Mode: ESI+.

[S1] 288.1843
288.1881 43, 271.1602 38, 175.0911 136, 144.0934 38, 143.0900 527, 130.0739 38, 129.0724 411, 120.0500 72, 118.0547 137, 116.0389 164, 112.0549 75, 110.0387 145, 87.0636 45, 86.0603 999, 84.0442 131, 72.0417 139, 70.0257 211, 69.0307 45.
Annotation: Small ions: 86.0603 C4H8NO+, 84.0442 C4H6NO+. Eluted at 76 s.

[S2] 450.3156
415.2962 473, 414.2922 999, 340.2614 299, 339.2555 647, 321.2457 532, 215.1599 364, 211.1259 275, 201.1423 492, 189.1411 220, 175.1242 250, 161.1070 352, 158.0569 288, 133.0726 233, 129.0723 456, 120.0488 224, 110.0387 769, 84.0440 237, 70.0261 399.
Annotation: Mass differences fit 2 H2O to 414.2922. Small ions: 161.1070 C10H13N2+, 84.0440 C4H6NO+. Often a marker: 84.0440 (glutamate or glutamine fragment); isomers are possible. Eluted at 252 s.

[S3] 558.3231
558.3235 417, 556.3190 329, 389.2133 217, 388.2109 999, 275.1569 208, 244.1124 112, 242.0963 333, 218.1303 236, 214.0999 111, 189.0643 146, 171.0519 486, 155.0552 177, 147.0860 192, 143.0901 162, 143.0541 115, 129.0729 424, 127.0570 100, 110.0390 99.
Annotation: Unassigned. Eluted at 27 s.

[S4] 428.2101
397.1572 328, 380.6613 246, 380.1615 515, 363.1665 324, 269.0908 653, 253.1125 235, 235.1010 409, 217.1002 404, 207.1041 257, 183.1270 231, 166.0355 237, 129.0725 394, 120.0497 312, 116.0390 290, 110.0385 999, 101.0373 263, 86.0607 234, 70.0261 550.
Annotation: Small ions: 86.0607 C4H8NO+. Eluted at 260 s.

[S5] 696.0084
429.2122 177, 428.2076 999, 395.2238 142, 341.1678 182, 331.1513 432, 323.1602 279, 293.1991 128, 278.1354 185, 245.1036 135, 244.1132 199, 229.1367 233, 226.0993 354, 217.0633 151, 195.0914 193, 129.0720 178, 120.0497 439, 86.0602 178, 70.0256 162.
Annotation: Small ions: 86.0602 C4H8NO+. Eluted at 262 s.

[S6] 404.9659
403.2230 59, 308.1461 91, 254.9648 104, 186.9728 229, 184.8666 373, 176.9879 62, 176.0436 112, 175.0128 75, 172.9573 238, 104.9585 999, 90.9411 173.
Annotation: Reads as inorganic or metal-containing ion. Confidence 0.80. Eluted at 449 s.

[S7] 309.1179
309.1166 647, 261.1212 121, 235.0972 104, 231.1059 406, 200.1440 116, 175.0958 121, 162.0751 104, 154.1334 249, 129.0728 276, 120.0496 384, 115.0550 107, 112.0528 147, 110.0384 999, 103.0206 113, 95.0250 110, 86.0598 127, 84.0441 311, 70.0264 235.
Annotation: Small ions: 154.1334 C8H16N3+, 115.0550 C9H7+, 86.0598 C4H8NO+, 84.0441 C4H6NO+. Often a marker: 84.0441 (glutamate or glutamine fragment); isomers are possible. Eluted at 249 s.

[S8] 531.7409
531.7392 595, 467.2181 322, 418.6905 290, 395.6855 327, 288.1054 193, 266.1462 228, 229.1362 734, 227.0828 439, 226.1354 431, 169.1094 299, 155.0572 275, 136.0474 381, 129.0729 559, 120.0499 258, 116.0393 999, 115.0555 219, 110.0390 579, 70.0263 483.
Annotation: No confident match or formula. Eluted at 243 s.

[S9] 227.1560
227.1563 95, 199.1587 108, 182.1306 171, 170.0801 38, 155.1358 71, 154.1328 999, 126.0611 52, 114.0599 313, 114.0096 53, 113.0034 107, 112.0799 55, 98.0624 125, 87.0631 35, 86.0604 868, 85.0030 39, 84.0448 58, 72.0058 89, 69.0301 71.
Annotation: Not annotated. Eluted at 195 s.

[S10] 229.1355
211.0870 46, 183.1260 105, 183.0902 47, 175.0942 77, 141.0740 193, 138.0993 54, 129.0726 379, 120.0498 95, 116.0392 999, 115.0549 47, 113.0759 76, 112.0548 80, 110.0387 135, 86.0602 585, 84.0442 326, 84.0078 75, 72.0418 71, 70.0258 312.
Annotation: Small ions: 86.0602 C4H8NO+, 84.0442 C4H6NO+. Often a marker: 84.0442 (glutamate or glutamine fragment); isomers are possible. Eluted at 49 s.

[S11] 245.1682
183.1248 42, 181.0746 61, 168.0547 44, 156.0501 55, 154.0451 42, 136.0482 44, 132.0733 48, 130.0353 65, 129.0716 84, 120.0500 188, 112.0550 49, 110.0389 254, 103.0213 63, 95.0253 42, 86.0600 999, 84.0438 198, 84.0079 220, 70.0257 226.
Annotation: Small ions: 86.0600 C4H8NO+, 84.0438 C4H6NO+. Often a marker: 84.0438 (glutamate or glutamine fragment); isomers are possible. Eluted at 129 s.

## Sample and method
MS platform: impact HD
Time: 48 h
Run type: medium control
Medium: BHI
Material: bacterial culture extract
Project: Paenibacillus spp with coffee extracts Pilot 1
